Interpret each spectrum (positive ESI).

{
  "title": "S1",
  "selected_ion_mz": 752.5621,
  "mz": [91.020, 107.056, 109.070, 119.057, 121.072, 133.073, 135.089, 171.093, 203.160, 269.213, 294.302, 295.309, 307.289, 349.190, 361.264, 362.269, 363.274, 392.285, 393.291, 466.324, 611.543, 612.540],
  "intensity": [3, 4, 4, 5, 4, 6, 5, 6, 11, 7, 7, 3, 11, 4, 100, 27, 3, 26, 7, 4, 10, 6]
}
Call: Ion formula probably C43H79NO7P+. A better scan would help confirm this. It comes off at 12.1 min.

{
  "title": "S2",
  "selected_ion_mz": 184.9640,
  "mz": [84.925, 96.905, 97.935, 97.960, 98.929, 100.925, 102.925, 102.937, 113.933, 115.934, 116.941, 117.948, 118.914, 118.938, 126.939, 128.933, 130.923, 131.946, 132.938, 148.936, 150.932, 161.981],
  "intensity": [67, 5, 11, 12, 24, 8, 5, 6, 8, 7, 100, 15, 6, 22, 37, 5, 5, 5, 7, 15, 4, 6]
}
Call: Likely inorganic or metal-containing ion. Confidence 0.80. It comes off at 12.3 min.

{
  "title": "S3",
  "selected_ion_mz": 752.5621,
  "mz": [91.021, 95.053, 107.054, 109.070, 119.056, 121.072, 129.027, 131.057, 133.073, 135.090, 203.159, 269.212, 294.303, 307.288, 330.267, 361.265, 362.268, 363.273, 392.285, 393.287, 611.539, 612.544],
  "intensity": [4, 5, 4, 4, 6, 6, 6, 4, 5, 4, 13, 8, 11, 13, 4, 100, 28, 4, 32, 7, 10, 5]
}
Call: Ion formula probably C43H79NO7P+. A better scan would help confirm this. Confidence 0.77. It comes off at 12.2 min.
Peak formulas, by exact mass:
  269.212 = C16H29O3+
  611.539 = C41H71O3+

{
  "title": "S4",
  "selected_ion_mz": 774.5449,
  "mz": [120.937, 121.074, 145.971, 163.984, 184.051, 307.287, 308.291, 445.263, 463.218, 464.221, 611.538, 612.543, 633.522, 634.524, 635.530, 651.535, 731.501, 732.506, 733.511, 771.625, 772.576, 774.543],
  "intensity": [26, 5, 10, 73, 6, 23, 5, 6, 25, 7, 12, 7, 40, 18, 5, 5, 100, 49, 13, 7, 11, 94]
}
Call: A weak lead: PE O-38:5, C43H78NO7P, [M+Na]+. This ion alone may not settle the call. Confidence 0.58. It comes off at 12.1 min.
Peak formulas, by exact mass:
  731.501 = C41H73NaO7P+
  774.543 = C43H78NNaO7P+ (precursor)

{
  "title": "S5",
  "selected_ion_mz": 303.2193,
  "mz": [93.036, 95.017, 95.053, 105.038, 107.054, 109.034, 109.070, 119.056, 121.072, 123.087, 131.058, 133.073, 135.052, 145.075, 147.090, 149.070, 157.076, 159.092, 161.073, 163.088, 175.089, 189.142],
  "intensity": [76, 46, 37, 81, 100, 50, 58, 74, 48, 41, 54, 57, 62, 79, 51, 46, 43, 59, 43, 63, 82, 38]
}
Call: Fragments with one fitting formula: 159.092 C10H11N2+, 157.076 C10H9N2+. No formula scored well. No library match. It comes off at 12.4 min.

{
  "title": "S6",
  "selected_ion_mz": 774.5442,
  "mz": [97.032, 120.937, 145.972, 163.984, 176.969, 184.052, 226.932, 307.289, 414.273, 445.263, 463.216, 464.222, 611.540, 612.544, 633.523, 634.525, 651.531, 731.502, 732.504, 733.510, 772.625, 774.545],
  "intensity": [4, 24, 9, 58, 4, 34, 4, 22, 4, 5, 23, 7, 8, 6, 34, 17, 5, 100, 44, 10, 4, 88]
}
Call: Ion formula probably C43H78NNaO7P+. This ion alone may not settle the call. It comes off at 12.2 min.

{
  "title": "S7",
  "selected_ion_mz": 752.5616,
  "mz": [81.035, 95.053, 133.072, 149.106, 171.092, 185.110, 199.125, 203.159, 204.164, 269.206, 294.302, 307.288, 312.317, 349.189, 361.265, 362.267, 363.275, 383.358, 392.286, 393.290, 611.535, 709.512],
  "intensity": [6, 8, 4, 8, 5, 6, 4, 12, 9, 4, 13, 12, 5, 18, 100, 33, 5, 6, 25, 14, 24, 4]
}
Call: A weak lead: PE O-38:5, C43H78NO7P, [M+H]+. A better scan would help confirm this. Confidence 0.67. It comes off at 12.1 min.

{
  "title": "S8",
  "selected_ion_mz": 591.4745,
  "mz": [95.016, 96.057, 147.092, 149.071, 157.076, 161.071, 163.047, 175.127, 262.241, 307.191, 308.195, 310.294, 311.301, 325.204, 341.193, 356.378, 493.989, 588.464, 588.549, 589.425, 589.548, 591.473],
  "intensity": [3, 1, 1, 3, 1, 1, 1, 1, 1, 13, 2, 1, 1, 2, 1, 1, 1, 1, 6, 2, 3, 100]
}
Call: Fragments with one fitting formula: 157.076 C10H9N2+, 147.092 C9H11N2+. No formula scored well. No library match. It comes off at 11.8 min.

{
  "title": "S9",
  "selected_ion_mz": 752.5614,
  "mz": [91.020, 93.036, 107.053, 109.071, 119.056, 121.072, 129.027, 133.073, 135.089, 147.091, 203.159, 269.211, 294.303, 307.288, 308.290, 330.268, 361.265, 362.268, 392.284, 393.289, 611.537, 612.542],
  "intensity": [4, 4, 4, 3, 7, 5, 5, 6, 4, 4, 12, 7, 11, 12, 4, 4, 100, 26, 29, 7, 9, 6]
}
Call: A weak lead: PE O-38:5, C43H78NO7P, [M+H]+. A better scan would help confirm this. Confidence 0.68. It comes off at 12.2 min.
Peak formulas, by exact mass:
  269.211 = C16H29O3+

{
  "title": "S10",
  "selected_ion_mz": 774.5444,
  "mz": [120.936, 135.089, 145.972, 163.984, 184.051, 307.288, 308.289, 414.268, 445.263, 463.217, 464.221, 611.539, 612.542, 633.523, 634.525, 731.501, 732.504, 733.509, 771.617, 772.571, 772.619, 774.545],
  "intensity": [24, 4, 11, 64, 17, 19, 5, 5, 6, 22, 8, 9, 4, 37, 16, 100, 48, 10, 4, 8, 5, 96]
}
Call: A weak lead: PE O-38:5, C43H78NO7P, [M+Na]+. This ion alone may not settle the call. Confidence 0.55. It comes off at 12.2 min.
Peak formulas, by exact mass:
  731.501 = C41H73NaO7P+
  774.545 = C43H78NNaO7P+ (precursor)

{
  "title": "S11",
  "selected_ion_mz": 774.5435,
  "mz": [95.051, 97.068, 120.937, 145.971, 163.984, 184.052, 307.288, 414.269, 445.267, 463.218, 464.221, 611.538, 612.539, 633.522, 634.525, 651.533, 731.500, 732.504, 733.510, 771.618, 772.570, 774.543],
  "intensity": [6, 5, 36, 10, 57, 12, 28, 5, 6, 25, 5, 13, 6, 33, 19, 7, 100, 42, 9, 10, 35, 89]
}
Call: A weak lead: PE O-38:5, C43H78NO7P, [M+Na]+. This ion alone may not settle the call. Confidence 0.61. It comes off at 12.1 min.
Peak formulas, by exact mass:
  731.500 = C41H73NaO7P+
  774.543 = C43H78NNaO7P+ (precursor)

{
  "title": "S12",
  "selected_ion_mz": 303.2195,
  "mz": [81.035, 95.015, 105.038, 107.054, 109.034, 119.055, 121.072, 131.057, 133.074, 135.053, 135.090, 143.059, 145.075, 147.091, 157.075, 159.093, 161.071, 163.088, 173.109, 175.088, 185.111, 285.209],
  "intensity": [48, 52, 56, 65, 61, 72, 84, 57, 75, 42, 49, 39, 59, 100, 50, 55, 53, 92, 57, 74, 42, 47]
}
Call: Precursor loses H2O to 285.209. No formula scored well. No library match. It comes off at 12.5 min.

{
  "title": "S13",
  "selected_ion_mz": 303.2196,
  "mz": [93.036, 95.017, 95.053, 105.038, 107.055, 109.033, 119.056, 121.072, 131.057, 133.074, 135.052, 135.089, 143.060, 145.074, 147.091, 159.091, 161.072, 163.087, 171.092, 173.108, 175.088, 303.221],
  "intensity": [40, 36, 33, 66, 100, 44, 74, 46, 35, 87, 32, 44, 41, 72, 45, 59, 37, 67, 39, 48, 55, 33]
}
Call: Fragments with one fitting formula: 159.091 C10H11N2+. No formula scored well. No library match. It comes off at 12.5 min.

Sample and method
Sample origin: Sarcophyton glaucum
Mass spectrometer: maXis
Genotype: clade F
Method: C18 reverse phase, ESI positive, maXis
Material: soft coral tissue, dried
Extract: dichloromethane-methanol (1:1)
Latitude and longitude as deposited: 7.26 N, 134.52 E
Data set: Sarcophyton coral samples from Palau
